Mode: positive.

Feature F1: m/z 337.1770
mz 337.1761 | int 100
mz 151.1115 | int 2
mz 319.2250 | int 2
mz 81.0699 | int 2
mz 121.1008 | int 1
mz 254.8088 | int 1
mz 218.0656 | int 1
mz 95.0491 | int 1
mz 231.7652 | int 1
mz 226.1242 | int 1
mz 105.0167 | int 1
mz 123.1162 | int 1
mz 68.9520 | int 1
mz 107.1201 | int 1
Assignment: Ion formula probably C20H26NaO3+. RT 5.4 min.

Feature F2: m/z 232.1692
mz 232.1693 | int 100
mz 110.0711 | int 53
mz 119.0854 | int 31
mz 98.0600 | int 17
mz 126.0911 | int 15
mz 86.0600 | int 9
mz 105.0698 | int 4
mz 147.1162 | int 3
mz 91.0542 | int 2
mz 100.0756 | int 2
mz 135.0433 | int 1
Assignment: The ion is C15H22NO+. Confidence 1.00. RT 5.2 min.
Annotated peaks: 86.0600 C4H8NO+ loss of C11H14; 91.0542 C7H7+ loss of C8H15NO; 98.0600 C5H8NO+ loss of C10H14; 105.0698 C8H9+ loss of C7H13NO; 119.0854 C9H11+ loss of C6H11NO; 126.0911 C7H12NO+ loss of C8H10; 147.1162 C11H15+ loss of C4H7NO; 232.1693 C15H22NO+ precursor

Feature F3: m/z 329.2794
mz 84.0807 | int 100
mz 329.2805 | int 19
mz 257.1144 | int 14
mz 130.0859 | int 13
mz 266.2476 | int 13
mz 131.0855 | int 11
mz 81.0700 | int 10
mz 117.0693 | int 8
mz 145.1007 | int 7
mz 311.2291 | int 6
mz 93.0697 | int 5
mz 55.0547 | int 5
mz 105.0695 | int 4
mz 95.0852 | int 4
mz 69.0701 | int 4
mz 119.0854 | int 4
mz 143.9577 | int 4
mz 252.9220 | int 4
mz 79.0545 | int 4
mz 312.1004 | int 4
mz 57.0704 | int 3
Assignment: [M+H]+ of C18H36N2O3; a weak lead is Lauroyl Lysine, CCCCCCCCCCCC(=O)NCCCCC(N)C(=O)O or something close to it. Confidence 0.60. RT 5.0 min.
Annotated peaks: 55.0547 C4H7+; 81.0700 C6H9+; 84.0807 C5H10N+; 93.0697 C7H9+; 105.0695 C8H9+; 117.0693 C9H9+; 130.0859 C6H12NO2+ loss of C12H25NO; 131.0855 C10H11+ loss of C8H26N2O3; 145.1007 C11H13+ loss of C7H24N2O3; 266.2476 C17H32NO+ loss of CH5NO2; 329.2805 C18H37N2O3+ precursor
Ranked candidates for C18H36N2O3 [M+H]+: Lauroyl Lysine, CCCCCCCCCCCC(=O)NCCCCC(N)C(=O)O: 60%; Lys-C12:0, CCCCCCCCCCCC(=O)NC(CCCCN)C(=O)O: 10%; not listed: 30%

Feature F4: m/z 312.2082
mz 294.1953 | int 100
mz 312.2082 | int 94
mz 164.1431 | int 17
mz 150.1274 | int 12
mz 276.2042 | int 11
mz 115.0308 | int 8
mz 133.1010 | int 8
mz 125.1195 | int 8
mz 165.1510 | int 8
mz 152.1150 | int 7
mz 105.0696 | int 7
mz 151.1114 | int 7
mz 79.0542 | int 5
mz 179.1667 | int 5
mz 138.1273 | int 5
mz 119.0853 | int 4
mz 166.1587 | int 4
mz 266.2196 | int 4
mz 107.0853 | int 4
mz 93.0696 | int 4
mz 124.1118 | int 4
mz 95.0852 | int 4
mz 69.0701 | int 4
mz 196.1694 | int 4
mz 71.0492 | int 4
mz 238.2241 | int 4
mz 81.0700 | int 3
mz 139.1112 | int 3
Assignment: Low-mass fragments fit 164.1431 C11H18N+, 151.1114 C10H15O+, 150.1274 C10H16N+, 133.1010 C10H13+, 105.0696 C8H9+, 79.0542 C6H7+. No confident formula. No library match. RT 5.0 min.

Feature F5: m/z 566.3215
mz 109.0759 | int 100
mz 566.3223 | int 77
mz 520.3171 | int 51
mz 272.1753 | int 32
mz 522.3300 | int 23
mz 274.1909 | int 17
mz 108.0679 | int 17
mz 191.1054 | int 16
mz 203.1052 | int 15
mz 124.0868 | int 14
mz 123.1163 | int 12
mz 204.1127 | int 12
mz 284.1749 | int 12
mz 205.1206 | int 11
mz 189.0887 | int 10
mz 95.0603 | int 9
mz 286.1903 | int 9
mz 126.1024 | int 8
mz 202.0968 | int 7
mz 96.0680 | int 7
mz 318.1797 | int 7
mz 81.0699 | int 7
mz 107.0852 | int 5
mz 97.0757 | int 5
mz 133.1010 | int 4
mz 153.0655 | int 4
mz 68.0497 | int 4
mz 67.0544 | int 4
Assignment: Ion formula probably C32H44N3O6+. Confidence 0.53. RT 5.2 min.
Annotated peaks: 67.0544 C5H7+; 68.0497 C4H6N+; 81.0699 C6H9+; 95.0603 C5H7N2+; 97.0757 C5H9N2+; 107.0852 C8H11+; 108.0679 C6H8N2+•; 109.0759 C6H9N2+; 123.1163 C9H15+; 124.0868 C6H10N3+; 126.1024 C6H12N3+; 133.1010 C10H13+; 153.0655 C7H9N2O2+; 202.0968 C11H12N3O+; 203.1052 C11H13N3O+•; 204.1127 C11H14N3O+; 205.1206 C11H15N3O+•; 272.1753 C16H22N3O+; 274.1909 C16H24N3O+; 284.1749 C17H22N3O+; 286.1903 C17H24N3O+; 318.1797 C17H24N3O3+; 520.3171 C31H42N3O4+ loss of CH2O2; 522.3300 C31H44N3O4+ loss of CO2; 566.3223 C32H44N3O6+ precursor

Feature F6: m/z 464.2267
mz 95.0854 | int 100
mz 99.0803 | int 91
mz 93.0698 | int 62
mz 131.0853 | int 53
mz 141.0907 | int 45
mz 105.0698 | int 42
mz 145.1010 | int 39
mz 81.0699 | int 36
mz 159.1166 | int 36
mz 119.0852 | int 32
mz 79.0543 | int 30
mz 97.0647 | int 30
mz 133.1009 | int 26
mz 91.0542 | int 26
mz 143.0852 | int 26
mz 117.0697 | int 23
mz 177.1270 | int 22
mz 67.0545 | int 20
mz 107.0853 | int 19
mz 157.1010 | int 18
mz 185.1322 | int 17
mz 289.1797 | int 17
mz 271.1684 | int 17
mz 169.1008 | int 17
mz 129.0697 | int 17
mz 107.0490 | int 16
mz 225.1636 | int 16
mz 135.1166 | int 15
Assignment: Low-mass fragments fit 169.1008 C13H13+, 159.1166 C12H15+, 157.1010 C12H13+, 145.1010 C11H13+, 143.0852 C11H11+, 141.0907 C8H13O2+, 135.1166 C10H15+, 133.1009 C10H13+, 131.0853 C10H11+, 129.0697 C10H9+, 119.0852 C9H11+, 117.0697 C9H9+, 107.0853 C8H11+, 107.0490 C7H7O+, 105.0698 C8H9+, 99.0803 C6H11O+, 97.0647 C6H9O+, 95.0854 C7H11+, 93.0698 C7H9+, 91.0542 C7H7+, 81.0699 C6H9+, 79.0543 C6H7+, 67.0545 C5H7+. Commonly read as 91.0542 (benzyl or tropylium), though other structures fit. Candidate ion formulas, none certain: C24H34NO8+ (score 0.49, explains 100%). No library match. RT 5.6 min.

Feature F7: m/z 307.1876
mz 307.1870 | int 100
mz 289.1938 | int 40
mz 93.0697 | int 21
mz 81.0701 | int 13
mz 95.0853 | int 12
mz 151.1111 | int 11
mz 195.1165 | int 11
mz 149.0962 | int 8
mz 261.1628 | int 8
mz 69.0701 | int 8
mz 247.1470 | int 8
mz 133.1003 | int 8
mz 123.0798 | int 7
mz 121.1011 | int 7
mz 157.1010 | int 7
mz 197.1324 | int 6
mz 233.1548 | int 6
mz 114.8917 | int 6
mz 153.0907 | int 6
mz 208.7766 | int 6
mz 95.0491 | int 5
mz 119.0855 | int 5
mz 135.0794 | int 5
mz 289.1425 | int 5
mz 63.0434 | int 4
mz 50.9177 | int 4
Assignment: Low-mass fragments fit 151.1111 C10H15O+, 121.1011 C9H13+, 95.0853 C7H11+, 95.0491 C6H7O+, 93.0697 C7H9+, 81.0701 C6H9+, 69.0701 C5H9+, 63.0434 C2H7O2+. No confident formula. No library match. RT 5.0 min.

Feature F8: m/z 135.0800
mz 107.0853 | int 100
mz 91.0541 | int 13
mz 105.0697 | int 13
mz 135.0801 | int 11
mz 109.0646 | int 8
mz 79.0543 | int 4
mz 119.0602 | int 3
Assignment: Likely formula C9H10O ([M+H]+, ion C9H11O+). Class: Benzene and substituted derivatives. Confidence 0.88. RT 5.6 min.
Annotated peaks: 91.0541 C7H7+ loss of C2H4O; 105.0697 C8H9+ loss of CH2O; 107.0853 C8H11+ loss of CO; 109.0646 C7H9O+ loss of C2H2; 135.0801 C9H11O+ precursor
Ranked candidates for C9H10O [M+H]+: 3,4-Dimethylbenzaldehyde, Cc1ccc(C=O)cc1C: 15%; 2,4-Dimethylbenzaldehyde, Cc1ccc(C=O)c(C)c1: 7%; 3,5-Dimethylbenzaldehyde, Cc1cc(C)cc(C=O)c1: 4%; not listed: 74%

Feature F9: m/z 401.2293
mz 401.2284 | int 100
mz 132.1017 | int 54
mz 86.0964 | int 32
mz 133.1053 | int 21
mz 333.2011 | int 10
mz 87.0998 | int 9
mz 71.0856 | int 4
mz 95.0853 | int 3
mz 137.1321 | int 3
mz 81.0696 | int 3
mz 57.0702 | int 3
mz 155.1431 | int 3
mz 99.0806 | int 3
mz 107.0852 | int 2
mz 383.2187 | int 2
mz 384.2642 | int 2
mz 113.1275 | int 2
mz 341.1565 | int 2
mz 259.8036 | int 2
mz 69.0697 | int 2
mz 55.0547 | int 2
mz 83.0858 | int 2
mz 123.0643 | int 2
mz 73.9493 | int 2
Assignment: Low-mass fragments fit 137.1321 C10H17+, 132.1017 C6H14NO2+, 95.0853 C7H11+, 86.0964 C5H12N+, 71.0856 C5H11+. Commonly read as 86.0964 (leucine or isoleucine immonium), though other structures fit. No confident formula. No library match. RT 5.2 min.

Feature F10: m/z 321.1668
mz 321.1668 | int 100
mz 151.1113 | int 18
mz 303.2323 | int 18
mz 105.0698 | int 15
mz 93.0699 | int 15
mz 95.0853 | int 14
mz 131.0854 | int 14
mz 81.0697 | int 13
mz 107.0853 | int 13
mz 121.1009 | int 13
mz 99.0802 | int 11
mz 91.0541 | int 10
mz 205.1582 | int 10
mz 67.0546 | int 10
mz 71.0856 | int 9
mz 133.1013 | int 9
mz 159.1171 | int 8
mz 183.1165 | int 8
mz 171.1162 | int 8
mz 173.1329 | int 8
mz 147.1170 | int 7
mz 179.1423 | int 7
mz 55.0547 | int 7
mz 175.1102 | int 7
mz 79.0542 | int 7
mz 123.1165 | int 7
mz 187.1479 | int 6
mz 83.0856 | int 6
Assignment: Ion formula probably C16H26NaO5+. Confidence 0.53. RT 4.8 min.
Annotated peaks: 55.0547 C4H7+; 67.0546 C5H7+; 71.0856 C5H11+; 79.0542 C6H7+; 81.0697 C6H9+; 83.0856 C6H11+; 91.0541 C7H7+; 93.0699 C7H9+; 95.0853 C7H11+; 99.0802 C6H11O+; 105.0698 C8H9+; 107.0853 C8H11+; 121.1009 C9H13+; 123.1165 C9H15+ loss of C7H11NaO5; 131.0854 C10H11+ loss of C6H15NaO5; 133.1013 C10H13+ loss of C6H13NaO5; 147.1170 C11H15+ loss of C5H11NaO5; 151.1113 C10H15O+ loss of C6H11NaO4; 159.1171 C12H15+ loss of C4H11NaO5; 171.1162 C13H15+ loss of C3H11NaO5; 173.1329 C13H17+ loss of C3H9NaO5; 179.1423 C12H19O+ loss of C4H7NaO4; 183.1165 C14H15+ loss of C2H11NaO5; 187.1479 C14H19+ loss of C2H7NaO5; 205.1582 C14H21O+ loss of C2H5NaO4; 321.1668 C16H26NaO5+ precursor

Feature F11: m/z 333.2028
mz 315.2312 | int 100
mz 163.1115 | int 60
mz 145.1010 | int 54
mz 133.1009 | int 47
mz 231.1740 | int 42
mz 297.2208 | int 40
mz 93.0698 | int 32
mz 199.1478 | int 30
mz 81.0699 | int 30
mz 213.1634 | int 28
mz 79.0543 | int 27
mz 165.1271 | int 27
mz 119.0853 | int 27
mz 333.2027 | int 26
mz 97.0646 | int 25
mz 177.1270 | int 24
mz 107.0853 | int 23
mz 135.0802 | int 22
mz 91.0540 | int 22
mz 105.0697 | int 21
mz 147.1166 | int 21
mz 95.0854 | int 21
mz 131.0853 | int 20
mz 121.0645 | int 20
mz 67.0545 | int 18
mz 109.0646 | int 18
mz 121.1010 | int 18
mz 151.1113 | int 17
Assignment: Ion formula probably C18H30NaO4+. This ion alone may not settle the call. Confidence 0.64. RT 5.5 min.
Annotated peaks: 67.0545 C5H7+; 79.0543 C6H7+; 81.0699 C6H9+; 91.0540 C7H7+; 93.0698 C7H9+; 95.0854 C7H11+; 97.0646 C6H9O+; 105.0697 C8H9+; 107.0853 C8H11+; 109.0646 C7H9O+; 119.0853 C9H11+; 121.0645 C8H9O+; 121.1010 C9H13+; 131.0853 C10H11+; 133.1009 C10H13+; 135.0802 C9H11O+ loss of C9H19NaO3; 145.1010 C11H13+ loss of C7H17NaO4; 147.1166 C11H15+ loss of C7H15NaO4; 151.1113 C10H15O+ loss of C8H15NaO3; 163.1115 C11H15O+ loss of C7H15NaO3; 165.1271 C11H17O+ loss of C7H13NaO3; 177.1270 C12H17O+ loss of C6H13NaO3; 199.1478 C15H19+ loss of C3H11NaO4; 213.1634 C16H21+ loss of C2H9NaO4; 231.1740 C16H23O+ loss of C2H7NaO3; 333.2027 C18H30NaO4+ precursor

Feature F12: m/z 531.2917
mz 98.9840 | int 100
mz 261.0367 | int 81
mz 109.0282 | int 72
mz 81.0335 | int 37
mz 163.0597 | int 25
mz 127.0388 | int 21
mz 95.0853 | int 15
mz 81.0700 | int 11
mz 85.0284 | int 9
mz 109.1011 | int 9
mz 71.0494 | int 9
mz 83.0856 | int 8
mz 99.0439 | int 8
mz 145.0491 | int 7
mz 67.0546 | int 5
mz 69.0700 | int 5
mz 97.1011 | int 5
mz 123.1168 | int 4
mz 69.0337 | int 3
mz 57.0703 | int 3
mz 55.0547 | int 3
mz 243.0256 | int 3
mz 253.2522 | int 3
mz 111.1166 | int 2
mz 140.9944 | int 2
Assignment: Low-mass fragments fit 163.0597 C6H11O5+, 127.0388 C6H7O3+, 109.1011 C8H13+, 109.0282 C6H5O2+, 99.0439 C5H7O2+, 97.1011 C7H13+, 95.0853 C7H11+, 85.0284 C4H5O2+, 83.0856 C6H11+, 81.0700 C6H9+, 81.0335 C5H5O+, 71.0494 C4H7O+, 69.0700 C5H9+, 67.0546 C5H7+. Commonly read as 163.0597 (hexose oxonium), though other structures fit. Candidate ion formulas, none certain: C28H44NaO8+ (score 0.25, explains 100%). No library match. RT 5.3 min.

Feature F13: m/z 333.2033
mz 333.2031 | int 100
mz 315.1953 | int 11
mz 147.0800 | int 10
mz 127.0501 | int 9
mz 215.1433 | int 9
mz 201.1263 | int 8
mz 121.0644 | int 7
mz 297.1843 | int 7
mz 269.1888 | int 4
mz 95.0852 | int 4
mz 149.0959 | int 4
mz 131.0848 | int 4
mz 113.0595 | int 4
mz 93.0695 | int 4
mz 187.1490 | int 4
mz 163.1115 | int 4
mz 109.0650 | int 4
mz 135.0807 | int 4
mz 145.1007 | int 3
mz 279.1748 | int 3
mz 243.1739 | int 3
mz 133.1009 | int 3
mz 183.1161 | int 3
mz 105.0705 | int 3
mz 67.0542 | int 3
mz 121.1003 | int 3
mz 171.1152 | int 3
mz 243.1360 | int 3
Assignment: The ion is C18H30NaO4+. This ion alone may not settle the call. Confidence 0.96. RT 5.1 min.
Annotated peaks: 67.0542 C5H7+; 93.0695 C7H9+; 95.0852 C7H11+; 105.0705 C8H9+; 109.0650 C7H9O+; 113.0595 C6H9O2+; 121.0644 C8H9O+; 121.1003 C9H13+; 131.0848 C10H11+; 133.1009 C10H13+; 135.0807 C9H11O+ loss of C9H19NaO3; 145.1007 C11H13+ loss of C7H17NaO4; 147.0800 C10H11O+ loss of C8H19NaO3; 149.0959 C10H13O+ loss of C8H17NaO3; 163.1115 C11H15O+ loss of C7H15NaO3; 183.1161 C14H15+ loss of C4H15NaO4; 215.1433 C15H19O+ loss of C3H11NaO3; 243.1360 C14H20NaO2+ loss of C4H10O2; 243.1739 C17H23O+ loss of CH7NaO3; 333.2031 C18H30NaO4+ precursor

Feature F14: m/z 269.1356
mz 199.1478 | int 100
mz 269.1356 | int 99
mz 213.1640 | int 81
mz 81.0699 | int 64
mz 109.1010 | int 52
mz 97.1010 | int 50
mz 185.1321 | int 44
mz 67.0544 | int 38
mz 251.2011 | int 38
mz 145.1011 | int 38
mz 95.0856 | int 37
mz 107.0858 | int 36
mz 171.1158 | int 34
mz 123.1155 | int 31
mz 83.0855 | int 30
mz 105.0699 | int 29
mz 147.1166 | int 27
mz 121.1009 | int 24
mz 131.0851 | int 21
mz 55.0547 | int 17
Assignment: Ion formula probably C12H22NaO5+. The call may need more than this one scan. Confidence 0.55. RT 5.2 min.
Annotated peaks: 55.0547 C4H7+; 67.0544 C5H7+; 81.0699 C6H9+ loss of C6H13NaO5; 83.0855 C6H11+ loss of C6H11NaO5; 95.0856 C7H11+ loss of C5H11NaO5; 97.1010 C7H13+ loss of C5H9NaO5; 105.0699 C8H9+ loss of C4H13NaO5; 107.0858 C8H11+ loss of C4H11NaO5; 109.1010 C8H13+ loss of C4H9NaO5; 121.1009 C9H13+ loss of C3H9NaO5; 131.0851 C10H11+ loss of C2H11NaO5; 145.1011 C11H13+ loss of CH9NaO5; 147.1166 C11H15+ loss of CH7NaO5; 269.1356 C12H22NaO5+ precursor

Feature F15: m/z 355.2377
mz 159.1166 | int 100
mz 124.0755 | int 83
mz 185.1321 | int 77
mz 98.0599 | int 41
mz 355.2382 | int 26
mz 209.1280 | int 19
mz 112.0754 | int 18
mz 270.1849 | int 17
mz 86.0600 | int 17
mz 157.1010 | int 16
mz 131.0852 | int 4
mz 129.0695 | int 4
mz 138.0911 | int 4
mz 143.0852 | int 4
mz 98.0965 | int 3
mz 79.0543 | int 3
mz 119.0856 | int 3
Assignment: Ion formula probably C22H31N2O2+. Confidence 0.77. RT 4.9 min.
Annotated peaks: 86.0600 C4H8NO+; 98.0599 C5H8NO+; 112.0754 C6H10NO+; 124.0755 C7H10NO+; 131.0852 C10H11+; 157.1010 C12H13+ loss of C10H18N2O2; 159.1166 C12H15+ loss of C10H16N2O2; 185.1321 C14H17+ loss of C8H14N2O2; 209.1280 C11H17N2O2+ loss of C11H14; 270.1849 C18H24NO+ loss of C4H7NO; 355.2382 C22H31N2O2+ precursor

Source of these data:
Source given for the study: environmental samples
MS platform: Q Exactive
Method: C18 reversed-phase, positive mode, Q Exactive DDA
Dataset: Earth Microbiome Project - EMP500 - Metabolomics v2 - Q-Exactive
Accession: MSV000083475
